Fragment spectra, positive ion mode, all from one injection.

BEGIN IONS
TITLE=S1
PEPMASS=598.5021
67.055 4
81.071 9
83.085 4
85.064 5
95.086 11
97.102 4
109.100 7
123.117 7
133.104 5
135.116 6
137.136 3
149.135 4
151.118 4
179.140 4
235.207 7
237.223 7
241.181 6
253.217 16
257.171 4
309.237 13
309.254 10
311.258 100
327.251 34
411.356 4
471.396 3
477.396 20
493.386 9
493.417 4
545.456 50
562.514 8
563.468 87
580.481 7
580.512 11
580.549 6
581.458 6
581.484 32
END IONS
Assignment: Ion formula probably C35H68NO6+. tR 598 s.
Fragment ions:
  67.055 C5H7+
  81.071 C6H9+
  83.085 C6H11+
  85.064 C5H9O+
  95.086 C7H11+
  109.100 C8H13+
  123.117 C9H15+
  135.116 C10H15+
  235.207 C16H27O+
  237.223 C16H29O+
  241.181 C14H25O3+
  253.217 C16H29O2+
  311.258 C19H35O3+
  327.251 C19H35O4+
  545.456 C35H61O4+ (loss of 2 H2O + NH3)
  563.468 C35H63O5+ (loss of H2O + NH3)
  581.484 C35H65O6+ (loss of NH3)

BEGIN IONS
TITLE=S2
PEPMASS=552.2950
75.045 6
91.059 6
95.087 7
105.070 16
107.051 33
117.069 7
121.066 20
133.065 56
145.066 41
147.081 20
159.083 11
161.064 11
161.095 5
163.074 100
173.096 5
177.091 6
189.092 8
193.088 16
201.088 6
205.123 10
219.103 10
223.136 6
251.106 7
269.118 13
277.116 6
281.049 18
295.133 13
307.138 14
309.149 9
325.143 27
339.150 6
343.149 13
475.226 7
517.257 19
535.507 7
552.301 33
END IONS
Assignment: Ion formula probably C32H42NO7+. This scan alone may not settle the call. tR 600 s.
Fragment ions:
  75.045 C3H7O2+
  105.070 C8H9+
  107.051 C7H7O+
  117.069 C9H9+
  121.066 C8H9O+
  133.065 C9H9O+
  145.066 C10H9O+
  147.081 C10H11O+
  161.095 C11H13O+
  173.096 C12H13O+
  177.091 C11H13O2+
  189.092 C12H13O2+
  193.088 C11H13O3+
  205.123 C13H17O2+
  219.103 C13H15O3+
  251.106 C17H15O2+
  269.118 C17H17O3+
  295.133 C19H19O3+
  309.149 C20H21O3+
  325.143 C20H21O4+
  517.257 C32H37O6+ (loss of H2O + NH3)
  552.301 precursor

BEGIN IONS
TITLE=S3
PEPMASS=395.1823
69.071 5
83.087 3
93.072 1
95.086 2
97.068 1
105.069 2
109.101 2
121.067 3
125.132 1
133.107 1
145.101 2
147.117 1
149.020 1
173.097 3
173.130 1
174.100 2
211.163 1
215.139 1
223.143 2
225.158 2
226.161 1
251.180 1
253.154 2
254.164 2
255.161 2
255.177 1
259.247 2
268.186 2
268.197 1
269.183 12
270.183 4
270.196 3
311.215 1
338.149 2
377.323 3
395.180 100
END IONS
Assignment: Composition C22H28NaO5+; not identified further. Another ion of the same compound would help confirm this. tR 600 s.

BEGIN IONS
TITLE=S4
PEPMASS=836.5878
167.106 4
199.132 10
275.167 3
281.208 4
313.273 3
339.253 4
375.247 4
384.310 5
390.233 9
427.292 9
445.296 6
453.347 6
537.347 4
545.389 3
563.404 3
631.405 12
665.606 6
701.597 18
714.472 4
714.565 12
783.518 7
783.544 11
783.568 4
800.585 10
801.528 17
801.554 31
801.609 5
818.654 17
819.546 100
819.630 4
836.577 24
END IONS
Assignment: Ion formula probably C47H82NO11+. This scan alone may not settle the call. tR 599 s.

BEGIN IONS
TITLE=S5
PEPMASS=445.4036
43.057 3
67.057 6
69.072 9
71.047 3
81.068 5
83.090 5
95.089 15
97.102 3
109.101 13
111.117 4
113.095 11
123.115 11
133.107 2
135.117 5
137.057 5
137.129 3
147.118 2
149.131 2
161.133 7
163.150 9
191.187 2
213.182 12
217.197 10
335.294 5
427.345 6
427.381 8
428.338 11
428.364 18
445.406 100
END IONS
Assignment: Ion formula probably C30H53O2+. tR 597 s.

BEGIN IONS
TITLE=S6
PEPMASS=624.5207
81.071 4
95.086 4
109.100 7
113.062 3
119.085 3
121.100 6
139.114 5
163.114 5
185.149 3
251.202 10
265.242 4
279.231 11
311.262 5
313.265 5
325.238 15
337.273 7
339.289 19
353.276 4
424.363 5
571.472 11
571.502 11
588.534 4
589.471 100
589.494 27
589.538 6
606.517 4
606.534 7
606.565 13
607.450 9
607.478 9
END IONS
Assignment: Ion formula probably C37H70NO6+. tR 601 s.

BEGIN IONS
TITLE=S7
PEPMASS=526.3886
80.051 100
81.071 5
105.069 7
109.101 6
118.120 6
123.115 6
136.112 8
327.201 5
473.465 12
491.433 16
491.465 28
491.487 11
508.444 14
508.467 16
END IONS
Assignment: Small ions: 81.071 C6H9+, 80.051 C5H6N+. Formula: undetermined. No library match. tR 599 s.

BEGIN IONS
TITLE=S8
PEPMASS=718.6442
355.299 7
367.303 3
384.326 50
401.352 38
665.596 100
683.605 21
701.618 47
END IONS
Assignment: Likely formula C44H80N2O4 ([M+NH4]+, ion C44H84N3O4+). tR 596 s.
Fragment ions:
  401.352 C26H45N2O+
  665.596 C44H77N2O2+ (loss of 2 H2O + NH3)
  683.605 C44H79N2O3+ (loss of H2O + NH3)
  701.618 C44H81N2O4+ (loss of NH3)
Candidates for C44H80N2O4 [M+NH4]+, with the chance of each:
  CCCCCCC(O)CCCCCCCCCCC(=O)NCc1cccc(CNC(=O)CCCCCCCCCCC(O)CCCCCC)c1 0.30
  CCCCCCC(O)CCCCCCCCCCC(=O)NCc1ccc(CNC(=O)CCCCCCCCCCC(O)CCCCCC)cc1 0.08
  other 0.62

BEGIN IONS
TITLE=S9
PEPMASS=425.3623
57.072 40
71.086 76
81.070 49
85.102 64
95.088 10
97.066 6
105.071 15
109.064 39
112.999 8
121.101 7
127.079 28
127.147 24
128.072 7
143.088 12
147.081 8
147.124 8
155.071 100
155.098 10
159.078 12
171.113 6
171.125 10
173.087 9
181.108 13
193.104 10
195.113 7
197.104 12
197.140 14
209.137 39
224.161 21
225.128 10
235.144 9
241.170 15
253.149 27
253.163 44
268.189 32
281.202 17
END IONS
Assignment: [M+H]+ of C26H48O4; best candidate, uncertain: DINCH, CC(C)CCCCCCOC(=O)C1CCCCC1C(=O)OCCCCCCC(C)C. tR 602 s.
Fragment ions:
  71.086 C5H11+
  81.070 C6H9+
  85.102 C6H13+
  97.066 C6H9O+
  105.071 C8H9+
  109.064 C7H9O+
  121.101 C9H13+
  127.147 C9H19+
  147.081 C10H11O+
  155.071 C8H11O3+
Candidates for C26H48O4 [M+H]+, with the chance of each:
  DINCH, CC(C)CCCCCCOC(=O)C1CCCCC1C(=O)OCCCCCCC(C)C 0.58
  CCCOC(=O)C1CCCCC1C(=O)OCCCCCCCCCCCCC(C)C 0.15
  CC(C)CCCCCCOC(=O)C1CCCCC1C(=O)OCCC(C)CC(C)(C)C 0.04
  CC(C)CCCCCCCOC(=O)C1CCCCC1C(=O)OCCCCCC(C)C 0.04
  other 0.19

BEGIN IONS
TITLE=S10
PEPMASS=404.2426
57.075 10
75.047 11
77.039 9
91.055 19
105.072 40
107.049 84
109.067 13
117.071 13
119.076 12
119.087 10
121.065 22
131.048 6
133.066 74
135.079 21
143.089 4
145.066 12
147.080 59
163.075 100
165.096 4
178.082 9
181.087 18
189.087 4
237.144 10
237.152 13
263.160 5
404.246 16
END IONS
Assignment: Likely formula C23H33NO5 ([M+H]+, ion C23H34NO5+). tR 596 s.
Fragment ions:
  77.039 C6H5+
  91.055 C7H7+
  107.049 C7H7O+
  117.071 C9H9+
  119.087 C9H11+
  121.065 C8H9O+
  131.048 C9H7O+
  133.066 C9H9O+
  135.079 C9H11O+
  145.066 C10H9O+
  147.080 C10H11O+
  163.075 C10H11O2+
  181.087 C10H13O3+
  404.246 precursor

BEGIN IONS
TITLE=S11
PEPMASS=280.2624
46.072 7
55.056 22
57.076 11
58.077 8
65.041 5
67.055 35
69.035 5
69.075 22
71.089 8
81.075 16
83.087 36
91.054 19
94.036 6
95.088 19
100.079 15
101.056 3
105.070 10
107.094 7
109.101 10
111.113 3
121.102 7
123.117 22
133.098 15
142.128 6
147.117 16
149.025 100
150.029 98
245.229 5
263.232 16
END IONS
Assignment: Ion formula probably C18H34NO+. This scan alone may not settle the call. Some main peaks are unassigned, so the spectrum may be mixed. tR 598 s.

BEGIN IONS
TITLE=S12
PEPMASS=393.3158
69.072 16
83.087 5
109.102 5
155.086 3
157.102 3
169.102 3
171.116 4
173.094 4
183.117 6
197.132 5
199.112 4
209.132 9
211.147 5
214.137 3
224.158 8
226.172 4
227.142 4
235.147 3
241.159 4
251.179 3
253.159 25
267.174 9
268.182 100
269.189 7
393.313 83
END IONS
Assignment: [M+H]+ of C28H40O; best candidate, uncertain: Ergosta-4,6,8(14),22-tetraen-3-one, CC(C)C(C)C=CC(C)C1CCC2=C3C=CC4=CC(=O)CCC4(C)C3CCC21C. tR 602 s.
Fragment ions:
  83.087 C6H11+
  109.102 C8H13+
  183.117 C14H15+
  197.132 C15H17+
  199.112 C14H15O+
  209.132 C16H17+
  211.147 C16H19+
  241.159 C17H21O+
  253.159 C18H21O+
  267.174 C19H23O+
  269.189 C19H25O+
  393.313 precursor
Candidates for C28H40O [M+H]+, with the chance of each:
  Ergosta-4,6,8(14),22-tetraen-3-one, CC(C)C(C)C=CC(C)C1CCC2=C3C=CC4=CC(=O)CCC4(C)C3CCC21C 0.66
  other 0.34

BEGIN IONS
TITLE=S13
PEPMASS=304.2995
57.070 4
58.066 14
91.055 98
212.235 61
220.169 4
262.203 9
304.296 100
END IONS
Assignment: Small ions: 91.055 C7H7+, 58.066 C3H8N+. Commonly read as 91.055 (benzyl or tropylium), though other structures fit. Formula: undetermined. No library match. tR 597 s.

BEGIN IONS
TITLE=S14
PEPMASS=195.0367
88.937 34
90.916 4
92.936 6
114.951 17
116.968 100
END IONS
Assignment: Likely inorganic or metal-containing ion. tR 600 s.

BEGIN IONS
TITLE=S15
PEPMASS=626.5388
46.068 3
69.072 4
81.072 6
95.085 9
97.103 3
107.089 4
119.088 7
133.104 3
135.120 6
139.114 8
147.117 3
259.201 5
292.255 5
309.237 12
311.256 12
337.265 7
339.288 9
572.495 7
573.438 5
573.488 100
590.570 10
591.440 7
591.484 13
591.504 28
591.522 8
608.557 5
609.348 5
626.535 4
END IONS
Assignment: Ion formula probably C37H72NO6+. tR 600 s.
Fragment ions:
  95.085 C7H11+
  311.256 C19H35O3+
  339.288 C21H39O3+
  572.495 C33H66NO6+ (loss of C4H6)
  573.488 C37H65O4+ (loss of 2 H2O + NH3)
  591.504 C37H67O5+ (loss of H2O + NH3)
  626.535 precursor

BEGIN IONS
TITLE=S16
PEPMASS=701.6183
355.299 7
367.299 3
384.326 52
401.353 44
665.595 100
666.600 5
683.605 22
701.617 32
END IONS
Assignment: [M+H]+ of C44H80N2O4; a weak lead is CCCCCCC(O)CCCCCCCCCCC(=O)NCc1cccc(CNC(=O)CCCCCCCCCCC(O)CCCCCC)c1 or something close to it. Likely class: Fatty Acyls. tR 596 s.
Fragment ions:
  384.326 C26H42NO+
  401.353 C26H45N2O+
  665.595 C44H77N2O2+ (loss of 2 H2O)
  683.605 C44H79N2O3+ (loss of H2O)
  701.617 precursor
Candidates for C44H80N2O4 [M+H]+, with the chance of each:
  CCCCCCC(O)CCCCCCCCCCC(=O)NCc1cccc(CNC(=O)CCCCCCCCCCC(O)CCCCCC)c1 0.55
  CCCCCCC(O)CCCCCCCCCCC(=O)NCc1ccc(CNC(=O)CCCCCCCCCCC(O)CCCCCC)cc1 0.05
  other 0.40

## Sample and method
Source given for the study: unidentified soil organisms
MS platform: TripleTOF 5600
Material: soil
Method: positive mode, TripleTOF 5600
Title: Nitrogen deposition soil samples
Accession: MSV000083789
